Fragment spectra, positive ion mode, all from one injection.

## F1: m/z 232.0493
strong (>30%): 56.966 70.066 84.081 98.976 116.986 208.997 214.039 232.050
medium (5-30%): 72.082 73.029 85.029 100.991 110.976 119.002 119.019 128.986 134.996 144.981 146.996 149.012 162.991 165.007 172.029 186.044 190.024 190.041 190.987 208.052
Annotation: Probably not a sample metabolite as such: calcium adduct ion, CaC7H14NO5+. (p = 0.58). Collision energy 27.5.

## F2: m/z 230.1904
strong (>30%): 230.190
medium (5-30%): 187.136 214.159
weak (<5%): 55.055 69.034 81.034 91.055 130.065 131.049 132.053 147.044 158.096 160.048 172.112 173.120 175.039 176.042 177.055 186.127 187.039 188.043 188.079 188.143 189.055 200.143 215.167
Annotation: C16H24N+; most likely C16H23N as [M+H]+. No structure assigned. (p = 0.78). Collision energy 27.5.
Fragment ions: 230.190 precursor; 215.167 C15H21N+•; 214.159 C15H20N+ (loss of CH4); 200.143 C14H18N+ (loss of C2H6); 188.143 C13H18N+ (loss of C3H6); 187.136 C13H17N+•; 186.127 C13H16N+ (loss of C3H8); 173.120 C12H15N+•; 172.112 C12H14N+ (loss of C4H10); 158.096 C11H12N+ (loss of C5H12); 130.065 C9H8N+ (loss of C7H16); 91.055 C7H7+ (loss of C9H17N); 55.055 C4H7+ (loss of C12H17N)

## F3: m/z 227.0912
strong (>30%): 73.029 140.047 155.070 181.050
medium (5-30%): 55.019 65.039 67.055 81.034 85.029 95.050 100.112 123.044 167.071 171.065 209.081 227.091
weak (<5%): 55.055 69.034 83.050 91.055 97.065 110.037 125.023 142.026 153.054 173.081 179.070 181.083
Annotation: Tentatively COc1cc(C(=O)CCO)cc(OC)c1O (C11H14O5, [M+H]+). Likely class: Organooxygen compounds. (p = 0.67). Collision energy 27.5.
Ranked candidates for C11H14O5 [M+H]+: COc1cc(C(=O)CCO)cc(OC)c1O: 0.67; something else: 0.33
Fragment ions: 227.091 precursor; 209.081 C11H13O4+ (loss of H2O); 181.050 C9H9O4+ (loss of C2H6O); 173.081 C8H13O4+ (loss of C3H2O); 171.065 C8H11O4+ (loss of C3H4O); 167.071 C9H11O3+ (loss of C2H4O2); 155.070 C8H11O3+ (loss of C3H4O2); 153.054 C8H9O3+ (loss of C3H6O2); 140.047 C7H8O3+•; 123.044 C7H7O2+ (loss of C4H8O3); 95.050 C6H7O+ (loss of C5H8O4); 85.029 C4H5O2+ (loss of C7H10O3); 81.034 C5H5O+ (loss of C6H10O4); 73.029 C3H5O2+ (loss of C8H10O3); 69.034 C4H5O+ (loss of C7H10O4); 67.055 C5H7+ (loss of C6H8O5); 65.039 C5H5+ (loss of C6H10O5); 55.055 C4H7+ (loss of C7H8O5); 55.019 C3H3O+ (loss of C8H12O4)

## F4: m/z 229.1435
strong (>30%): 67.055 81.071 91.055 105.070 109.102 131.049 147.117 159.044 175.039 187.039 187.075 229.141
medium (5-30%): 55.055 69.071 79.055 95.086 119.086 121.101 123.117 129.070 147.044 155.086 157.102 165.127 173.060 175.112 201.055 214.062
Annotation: Neutral losses: 3 H2O to 175.112, CH2O2 + H2O to 165.127. By mass alone: 165.127 C11H17O+, 123.117 C9H15+, 121.101 C9H13+, 109.102 C8H13+, 95.086 C7H11+. Collision energy 27.5.

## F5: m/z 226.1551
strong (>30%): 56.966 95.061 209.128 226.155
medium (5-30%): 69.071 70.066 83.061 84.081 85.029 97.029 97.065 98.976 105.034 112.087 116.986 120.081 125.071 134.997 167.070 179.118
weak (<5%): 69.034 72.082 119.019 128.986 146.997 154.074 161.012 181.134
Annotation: Ion formula probably C11H20N3O2+. (p = 0.86). Collision energy 27.5.
Fragment ions: 226.155 precursor; 209.128 C11H17N2O2+ (loss of NH3); 181.134 C10H17N2O+ (loss of CH3NO); 179.118 C10H15N2O+ (loss of CH5NO); 125.071 C6H9N2O+ (loss of C5H11NO); 120.081 C8H10N+ (loss of C3H10N2O2); 112.087 C5H10N3+ (loss of C6H10O2); 105.034 C7H5O+ (loss of C4H15N3O); 97.029 C5H5O2+ (loss of C6H15N3); 95.061 C5H7N2+ (loss of C6H13NO2); 85.029 C4H5O2+ (loss of C7H15N3); 84.081 C5H10N+ (loss of C6H10N2O2); 83.061 C4H7N2+ (loss of C7H13NO2); 72.082 C4H10N+ (loss of C7H10N2O2); 70.066 C4H8N+ (loss of C7H12N2O2); 69.071 C5H9+ (loss of C6H11N3O2); 69.034 C4H5O+ (loss of C7H15N3O)

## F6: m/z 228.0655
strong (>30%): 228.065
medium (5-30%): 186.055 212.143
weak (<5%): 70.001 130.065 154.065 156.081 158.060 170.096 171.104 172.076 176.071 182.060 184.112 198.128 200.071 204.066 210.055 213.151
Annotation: Composition C13H10NO3+; not identified further. (p = 0.91). Collision energy 27.5.
Ranked candidates for C13H9NO3 [M+H]+: 1,3-Dihydroxy-10H-acridin-9-one, O=c1c2ccccc2[nH]c2cc(O)cc(O)c12: 0.28; Clausine O, O=Cc1cc2c(cc1O)[nH]c1cc(O)ccc12: 0.06; Cc1ccnc2c1C(=O)c1ccc(O)c(O)c1-2 (in silico): 0.03; something else: 0.63
Fragment ions: 228.065 precursor; 210.055 C13H8NO2+ (loss of H2O); 200.071 C12H10NO2+ (loss of CO); 186.055 C11H8NO2+ (loss of C2H2O); 182.060 C12H8NO+ (loss of CH2O2); 172.076 C11H10NO+ (loss of C2O2); 158.060 C10H8NO+ (loss of C3H2O2); 156.081 C11H10N+ (loss of C2O3); 154.065 C11H8N+ (loss of C2H2O3); 130.065 C9H8N+ (loss of C4H2O3)

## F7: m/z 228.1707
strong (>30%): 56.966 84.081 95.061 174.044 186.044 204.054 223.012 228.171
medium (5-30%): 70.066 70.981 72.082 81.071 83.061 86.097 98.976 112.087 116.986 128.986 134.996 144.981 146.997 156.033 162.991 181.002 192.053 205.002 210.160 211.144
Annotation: Ion formula probably C11H22N3O2+. The call may need more than this one scan. Some main peaks are unassigned, so the spectrum may be mixed. Collision energy 27.5.

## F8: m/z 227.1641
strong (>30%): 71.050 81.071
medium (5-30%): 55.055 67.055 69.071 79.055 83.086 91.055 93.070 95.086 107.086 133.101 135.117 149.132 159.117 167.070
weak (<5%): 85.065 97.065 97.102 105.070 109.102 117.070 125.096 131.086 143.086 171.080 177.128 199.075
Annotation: Tentatively the lipid FA 12:2;O methyl ester (C13H22O3, [M+H]+). (p = 0.58). Collision energy 27.5.
Fragment ions: 159.117 C12H15+ (loss of CH8O3); 149.132 C11H17+ (loss of C2H6O3); 135.117 C10H15+ (loss of C3H8O3); 133.101 C10H13+ (loss of C3H10O3); 131.086 C10H11+ (loss of C3H12O3); 117.070 C9H9+ (loss of C4H14O3); 107.086 C8H11+ (loss of C5H12O3); 97.102 C7H13+ (loss of C6H10O3); 95.086 C7H11+ (loss of C6H12O3); 93.070 C7H9+ (loss of C6H14O3); 91.055 C7H7+ (loss of C6H16O3); 83.086 C6H11+ (loss of C7H12O3); 81.071 C6H9+ (loss of C7H14O3); 79.055 C6H7+ (loss of C7H16O3); 71.050 C4H7O+ (loss of C9H16O2); 69.071 C5H9+ (loss of C8H14O3); 67.055 C5H7+ (loss of C8H16O3); 55.055 C4H7+ (loss of C9H16O3)

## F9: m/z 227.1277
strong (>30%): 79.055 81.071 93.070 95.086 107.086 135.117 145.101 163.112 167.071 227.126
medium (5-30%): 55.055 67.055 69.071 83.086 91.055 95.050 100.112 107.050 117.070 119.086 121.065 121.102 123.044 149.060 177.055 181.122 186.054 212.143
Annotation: Neutral losses: CH2O2 to 181.122, CH2O2 + H2O to 163.112, C5H8O4 to 95.086, C6H10O4 to 81.071. By mass alone: 167.071 C9H11O3+, 163.112 C11H15O+, 135.117 C10H15+, 121.102 C9H13+, 121.065 C8H9O+, 119.086 C9H11+, 107.086 C8H11+, 107.050 C7H7O+, 95.086 C7H11+, 93.070 C7H9+. Collision energy 27.5.

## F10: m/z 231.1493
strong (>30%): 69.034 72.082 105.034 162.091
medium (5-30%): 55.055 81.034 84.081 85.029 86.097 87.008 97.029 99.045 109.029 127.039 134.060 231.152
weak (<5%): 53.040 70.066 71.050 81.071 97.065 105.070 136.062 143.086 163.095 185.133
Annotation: C14H19N2O+; most likely C14H18N2O as [M+H]+. No structure assigned. (p = 0.73). Collision energy 27.5.
Fragment ions: 231.152 precursor; 162.091 C10H12NO+ (loss of C4H7N); 134.060 C8H8NO+ (loss of C6H11N); 105.034 C7H5O+ (loss of C7H14N2); 86.097 C5H12N+ (loss of C9H7NO); 84.081 C5H10N+ (loss of C9H9NO); 81.034 C5H5O+ (loss of C9H14N2); 72.082 C4H10N+ (loss of C10H9NO); 71.050 C4H7O+ (loss of C10H12N2); 69.034 C4H5O+ (loss of C10H14N2); 55.055 C4H7+ (loss of C10H12N2O); 53.040 C4H5+ (loss of C10H14N2O)

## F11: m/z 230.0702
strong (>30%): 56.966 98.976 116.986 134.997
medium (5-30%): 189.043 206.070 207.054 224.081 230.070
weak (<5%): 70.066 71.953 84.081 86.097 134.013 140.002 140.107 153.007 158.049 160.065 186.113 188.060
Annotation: Probably not a sample metabolite as such: calcium adduct ion, CaC8H16NO4+. (p = 0.90). Collision energy 27.5.

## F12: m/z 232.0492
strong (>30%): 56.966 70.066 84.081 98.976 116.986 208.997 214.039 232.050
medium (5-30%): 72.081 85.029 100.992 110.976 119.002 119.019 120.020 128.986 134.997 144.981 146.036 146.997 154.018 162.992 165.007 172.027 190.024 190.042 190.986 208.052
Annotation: Probably not a sample metabolite as such: calcium adduct ion, CaC7H14NO5+. (p = 0.58). Collision energy 27.5.

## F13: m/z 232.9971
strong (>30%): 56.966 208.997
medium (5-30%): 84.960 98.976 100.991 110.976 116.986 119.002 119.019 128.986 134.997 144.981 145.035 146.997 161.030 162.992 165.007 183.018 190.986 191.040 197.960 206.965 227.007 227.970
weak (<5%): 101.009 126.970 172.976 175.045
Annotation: Neutral losses: C2H2O to 190.986, C3H2O3 to 146.997, C6H8O6 to 56.966. Collision energy 27.5.

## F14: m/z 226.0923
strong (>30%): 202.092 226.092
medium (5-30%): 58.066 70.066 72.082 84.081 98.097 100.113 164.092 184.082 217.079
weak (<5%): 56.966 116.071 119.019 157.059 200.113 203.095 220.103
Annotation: Neutral losses: C2H2O to 184.082. By mass alone: 164.092 C6H14NO4+. Collision energy 27.5.

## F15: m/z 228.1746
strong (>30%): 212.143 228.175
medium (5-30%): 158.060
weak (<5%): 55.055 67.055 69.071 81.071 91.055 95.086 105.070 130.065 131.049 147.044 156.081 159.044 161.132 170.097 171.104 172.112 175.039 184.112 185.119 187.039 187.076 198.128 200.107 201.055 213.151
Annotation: C16H22N+; most likely C16H21N as [M+H]+. No structure assigned. (p = 0.88). Collision energy 27.5.
Fragment ions: 228.175 precursor; 213.151 C15H19N+•; 212.143 C15H18N+ (loss of CH4); 198.128 C14H16N+ (loss of C2H6); 184.112 C13H14N+ (loss of C3H8); 95.086 C7H11+ (loss of C9H11N); 81.071 C6H9+ (loss of C10H13N); 67.055 C5H7+ (loss of C11H15N); 55.055 C4H7+ (loss of C12H15N)

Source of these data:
Organism listed for the study: Citrus trifoliata
Instrument: Q Exactive
Data set: Reference metabolome of Citrus trifoliata, several tissues, redundant spectra removed
